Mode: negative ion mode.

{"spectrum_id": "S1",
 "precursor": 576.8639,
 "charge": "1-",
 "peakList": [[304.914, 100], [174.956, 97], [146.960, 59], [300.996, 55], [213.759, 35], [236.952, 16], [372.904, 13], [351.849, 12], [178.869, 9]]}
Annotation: Likely inorganic or metal-containing ion. Retention time: 8.1 min. CE 40.

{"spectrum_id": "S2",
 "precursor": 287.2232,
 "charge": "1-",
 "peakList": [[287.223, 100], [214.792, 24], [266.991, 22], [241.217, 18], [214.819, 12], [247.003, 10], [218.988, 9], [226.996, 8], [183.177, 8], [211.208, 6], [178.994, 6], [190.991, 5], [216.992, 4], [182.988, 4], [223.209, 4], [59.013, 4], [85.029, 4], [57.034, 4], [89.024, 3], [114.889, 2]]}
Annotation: Neutral losses: CH2O2 to 241.217. No confident formula. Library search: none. Retention time: 8.0 min. CE 40.

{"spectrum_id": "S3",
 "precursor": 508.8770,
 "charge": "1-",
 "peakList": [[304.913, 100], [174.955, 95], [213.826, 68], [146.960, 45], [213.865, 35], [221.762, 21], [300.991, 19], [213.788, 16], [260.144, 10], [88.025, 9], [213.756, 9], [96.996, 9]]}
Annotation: Likely inorganic or metal-containing ion. Retention time: 8.0 min. CE 40.

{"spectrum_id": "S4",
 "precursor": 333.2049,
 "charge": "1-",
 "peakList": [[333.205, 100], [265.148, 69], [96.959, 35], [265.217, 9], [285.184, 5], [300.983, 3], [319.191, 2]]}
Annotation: Best ion formula, uncertain: C20H29O4-. Much of the strong signal is not assigned to this ion. The spectrum may be mixed. Retention time: 8.1 min. CE 40.

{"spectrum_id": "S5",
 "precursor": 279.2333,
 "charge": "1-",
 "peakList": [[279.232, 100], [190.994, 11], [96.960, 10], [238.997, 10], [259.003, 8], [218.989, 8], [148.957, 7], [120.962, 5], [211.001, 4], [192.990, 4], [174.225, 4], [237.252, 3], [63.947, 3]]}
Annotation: Best ion formula, uncertain: C18H31O2-. May be an in-source fragment. Retention time: 8.1 min. CE 40.

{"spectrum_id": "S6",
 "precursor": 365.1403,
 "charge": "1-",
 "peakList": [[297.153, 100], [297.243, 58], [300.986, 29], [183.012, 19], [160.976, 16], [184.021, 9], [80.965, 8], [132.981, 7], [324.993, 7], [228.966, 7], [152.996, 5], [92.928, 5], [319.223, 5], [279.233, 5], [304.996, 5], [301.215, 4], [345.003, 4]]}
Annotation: Best ion formula, uncertain: C17H26NaO5S-. Another ion of the same compound would help confirm this. The spectrum may be mixed. Retention time: 8.1 min. CE 40.

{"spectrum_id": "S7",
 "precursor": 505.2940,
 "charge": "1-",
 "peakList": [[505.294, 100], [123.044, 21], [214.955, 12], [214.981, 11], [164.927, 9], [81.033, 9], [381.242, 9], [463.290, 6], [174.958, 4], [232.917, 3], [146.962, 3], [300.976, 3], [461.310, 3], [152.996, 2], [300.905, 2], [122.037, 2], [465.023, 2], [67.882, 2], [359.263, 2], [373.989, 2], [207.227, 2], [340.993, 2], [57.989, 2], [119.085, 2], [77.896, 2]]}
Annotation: No confident formula. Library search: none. Retention time: 8.0 min. CE 40.

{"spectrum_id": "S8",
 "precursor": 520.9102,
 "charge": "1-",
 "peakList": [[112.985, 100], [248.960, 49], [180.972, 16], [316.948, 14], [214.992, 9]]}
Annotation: Likely inorganic or metal-containing ion. Retention time: 8.0 min. CE 40.

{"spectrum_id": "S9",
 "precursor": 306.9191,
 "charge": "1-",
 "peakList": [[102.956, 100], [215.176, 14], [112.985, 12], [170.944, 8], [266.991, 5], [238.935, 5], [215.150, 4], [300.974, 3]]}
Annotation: Likely inorganic or metal-containing ion. Retention time: 8.1 min. CE 40.

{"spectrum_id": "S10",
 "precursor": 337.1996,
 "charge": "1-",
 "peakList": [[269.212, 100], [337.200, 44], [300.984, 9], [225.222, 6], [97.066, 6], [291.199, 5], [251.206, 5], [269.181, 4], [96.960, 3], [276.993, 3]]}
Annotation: Composition C17H30NaO5-; not identified further. Another ion of the same compound would help confirm this. Retention time: 8.0 min. CE 40.

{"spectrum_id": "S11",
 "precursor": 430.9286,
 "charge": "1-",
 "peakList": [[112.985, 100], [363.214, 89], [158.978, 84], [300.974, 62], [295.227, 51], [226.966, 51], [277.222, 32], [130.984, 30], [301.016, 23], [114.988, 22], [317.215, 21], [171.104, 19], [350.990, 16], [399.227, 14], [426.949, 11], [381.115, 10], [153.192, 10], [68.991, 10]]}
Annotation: Likely inorganic or metal-containing ion. A better scan would help confirm this. The spectrum may be mixed. Retention time: 8.0 min. CE 40.

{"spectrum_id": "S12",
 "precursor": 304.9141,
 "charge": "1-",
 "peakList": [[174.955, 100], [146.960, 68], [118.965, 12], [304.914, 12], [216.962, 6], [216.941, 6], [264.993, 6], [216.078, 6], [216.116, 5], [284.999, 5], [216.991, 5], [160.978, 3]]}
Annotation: Likely inorganic or metal-containing ion. Retention time: 8.0 min. CE 40.

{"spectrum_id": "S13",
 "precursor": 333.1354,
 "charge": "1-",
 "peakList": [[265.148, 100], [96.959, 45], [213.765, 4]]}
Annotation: Composition C13H26NaO6S-; not identified further. Another ion of the same compound would help confirm this. Retention time: 8.0 min. CE 40.

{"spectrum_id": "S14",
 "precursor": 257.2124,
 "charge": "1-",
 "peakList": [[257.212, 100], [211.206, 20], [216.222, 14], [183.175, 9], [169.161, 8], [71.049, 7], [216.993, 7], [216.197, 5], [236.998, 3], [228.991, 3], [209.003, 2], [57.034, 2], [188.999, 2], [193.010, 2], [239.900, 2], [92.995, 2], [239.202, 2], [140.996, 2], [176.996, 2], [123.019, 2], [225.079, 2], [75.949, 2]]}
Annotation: Neutral losses: CH2O2 to 211.206. No confident formula. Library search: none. Retention time: 8.1 min. CE 40.

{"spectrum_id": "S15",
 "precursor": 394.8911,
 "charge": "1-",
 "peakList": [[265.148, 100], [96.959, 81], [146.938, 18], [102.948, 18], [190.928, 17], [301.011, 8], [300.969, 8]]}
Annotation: Likely inorganic or metal-containing ion. The spectrum may be mixed. Retention time: 8.0 min. CE 40.

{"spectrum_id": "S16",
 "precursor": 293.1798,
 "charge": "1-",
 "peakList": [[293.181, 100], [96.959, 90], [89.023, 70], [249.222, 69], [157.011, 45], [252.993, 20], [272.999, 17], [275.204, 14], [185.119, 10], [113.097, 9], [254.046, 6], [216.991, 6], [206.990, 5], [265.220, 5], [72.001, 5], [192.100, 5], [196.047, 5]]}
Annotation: Composition C14H29O4S-; not identified further. A better scan would help confirm this. The spectrum may be mixed. Retention time: 8.1 min. CE 40.

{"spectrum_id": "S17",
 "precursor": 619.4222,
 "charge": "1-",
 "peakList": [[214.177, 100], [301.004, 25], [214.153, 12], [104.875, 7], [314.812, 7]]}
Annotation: Best ion formula, uncertain: C36H59O8-. A better scan would help confirm this. Much of the strong signal is not assigned to this ion. Retention time: 8.1 min. CE 40.

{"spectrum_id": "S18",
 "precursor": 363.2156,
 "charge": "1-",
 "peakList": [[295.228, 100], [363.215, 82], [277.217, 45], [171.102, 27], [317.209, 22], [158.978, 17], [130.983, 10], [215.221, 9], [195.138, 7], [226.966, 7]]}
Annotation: Best ion formula, uncertain: C19H32NaO5-. Another ion of the same compound would help confirm this. Retention time: 8.0 min. CE 40.

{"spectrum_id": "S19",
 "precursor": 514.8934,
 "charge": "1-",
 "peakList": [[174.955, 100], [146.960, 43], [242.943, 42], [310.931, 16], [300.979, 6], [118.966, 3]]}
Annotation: Likely inorganic or metal-containing ion. A better scan would help confirm this. Retention time: 8.1 min. CE 40.

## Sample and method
Source: Triticum aestivum
MS platform: Thermo Q Exactive HF-X Orbitrap
Sample metadata: extract: 80% methanol; method: negative polarity, C18; strain: Zhoumai 22; material: grain; sample source: wheat grains; cultivar: ZM22
Dataset: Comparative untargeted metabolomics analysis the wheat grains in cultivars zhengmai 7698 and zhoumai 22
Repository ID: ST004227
